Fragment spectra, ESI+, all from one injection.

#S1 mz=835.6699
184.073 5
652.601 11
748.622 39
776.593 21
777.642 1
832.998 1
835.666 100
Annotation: Best ion formula, uncertain: C47H93N2NaO6P+. Observed at 7.5 min.

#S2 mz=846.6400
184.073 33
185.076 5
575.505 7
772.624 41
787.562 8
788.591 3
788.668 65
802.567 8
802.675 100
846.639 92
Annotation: Best ion formula, uncertain: C48H90NNaO7P+. Another ion of the same compound would help confirm this. Observed at 7.5 min.

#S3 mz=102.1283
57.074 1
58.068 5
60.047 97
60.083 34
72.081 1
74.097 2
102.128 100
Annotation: Best ion formula, uncertain: C6H16N+. Observed at 7.7 min.

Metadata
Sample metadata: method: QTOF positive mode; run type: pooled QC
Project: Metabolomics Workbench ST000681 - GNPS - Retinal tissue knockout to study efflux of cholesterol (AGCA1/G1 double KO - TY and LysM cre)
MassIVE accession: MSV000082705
